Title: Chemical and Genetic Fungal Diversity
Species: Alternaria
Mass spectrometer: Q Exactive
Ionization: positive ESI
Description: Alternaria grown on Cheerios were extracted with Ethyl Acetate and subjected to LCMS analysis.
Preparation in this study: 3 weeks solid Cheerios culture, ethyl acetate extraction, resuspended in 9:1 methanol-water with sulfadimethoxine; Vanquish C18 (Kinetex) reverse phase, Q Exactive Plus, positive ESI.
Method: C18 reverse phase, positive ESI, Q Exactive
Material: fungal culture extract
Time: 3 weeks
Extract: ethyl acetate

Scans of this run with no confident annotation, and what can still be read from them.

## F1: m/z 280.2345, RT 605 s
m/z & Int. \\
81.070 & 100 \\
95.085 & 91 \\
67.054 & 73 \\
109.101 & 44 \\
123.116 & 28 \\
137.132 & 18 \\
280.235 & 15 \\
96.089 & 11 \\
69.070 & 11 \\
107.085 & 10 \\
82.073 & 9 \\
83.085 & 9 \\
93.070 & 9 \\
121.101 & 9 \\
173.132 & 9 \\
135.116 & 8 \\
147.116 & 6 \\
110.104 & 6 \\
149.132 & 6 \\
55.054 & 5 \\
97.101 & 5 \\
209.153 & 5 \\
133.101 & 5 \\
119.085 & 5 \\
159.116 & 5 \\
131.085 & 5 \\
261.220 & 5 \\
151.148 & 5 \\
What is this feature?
Composition C18H31O2+; not identified further. Class: Fatty Acyls. What was isolated is the M+1 isotope of that ion. Estimated probability 0.98.

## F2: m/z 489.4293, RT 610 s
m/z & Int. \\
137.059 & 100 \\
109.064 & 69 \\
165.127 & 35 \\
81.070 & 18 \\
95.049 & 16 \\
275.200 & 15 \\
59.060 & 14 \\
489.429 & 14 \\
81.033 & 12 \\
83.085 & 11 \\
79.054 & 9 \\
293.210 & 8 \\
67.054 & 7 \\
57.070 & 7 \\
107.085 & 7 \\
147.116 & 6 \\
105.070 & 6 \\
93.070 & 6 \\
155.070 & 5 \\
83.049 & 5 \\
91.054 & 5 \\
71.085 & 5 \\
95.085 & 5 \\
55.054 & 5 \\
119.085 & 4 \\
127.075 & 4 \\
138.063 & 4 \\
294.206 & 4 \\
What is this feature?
Formula candidates: C32H57O3+, score 0.88. Top candidate: [M+H]+ of C32H56O3. Assuming C32H57O3+: assigned ions: 293.210 C18H29O3+, 275.200 C18H27O2+, 165.127 C11H17O+, 155.070 C8H11O3+, 147.116 C11H15+, 137.059 C8H9O2+, 127.075 C7H11O2+, 119.085 C9H11+, 109.064 C7H9O+, 107.085 C8H11+, 105.070 C8H9+, 95.085 C7H11+, 95.049 C6H7O+, 93.070 C7H9+, 91.054 C7H7+, 83.085 C6H11+, 83.049 C5H7O+, 81.070 C6H9+, 81.033 C5H5O+, 79.054 C6H7+, 71.085 C5H11+, 67.054 C5H7+, 57.070 C4H9+, 55.054 C4H7+.

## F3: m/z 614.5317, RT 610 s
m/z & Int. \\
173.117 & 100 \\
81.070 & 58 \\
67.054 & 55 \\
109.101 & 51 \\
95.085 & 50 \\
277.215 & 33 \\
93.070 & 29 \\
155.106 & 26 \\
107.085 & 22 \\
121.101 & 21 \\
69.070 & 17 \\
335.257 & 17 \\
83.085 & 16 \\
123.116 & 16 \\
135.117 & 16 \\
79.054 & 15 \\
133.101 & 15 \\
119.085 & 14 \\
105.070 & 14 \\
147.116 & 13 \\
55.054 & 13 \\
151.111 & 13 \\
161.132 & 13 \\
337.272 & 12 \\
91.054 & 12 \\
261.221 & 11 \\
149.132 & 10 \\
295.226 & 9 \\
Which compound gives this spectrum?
Formula candidates: C36H72NO6+, score 0.51. Top candidate: [M+NH4]+ of C36H68O6. Assuming C36H72NO6+: assigned ions: 337.272 C21H37O3+, 335.257 C21H35O3+, 295.226 C18H31O3+, 277.215 C18H29O2+, 261.221 C18H29O+, 173.117 C9H17O3+, 161.132 C12H17+, 155.106 C9H15O2+, 151.111 C10H15O+, 149.132 C11H17+, 147.116 C11H15+, 135.117 C10H15+, 123.116 C9H15+, 119.085 C9H11+, 109.101 C8H13+, 107.085 C8H11+, 105.070 C8H9+, 95.085 C7H11+, 93.070 C7H9+, 91.054 C7H7+, 83.085 C6H11+, 81.070 C6H9+, 79.054 C6H7+, 69.070 C5H9+, 67.054 C5H7+, 55.054 C4H7+.
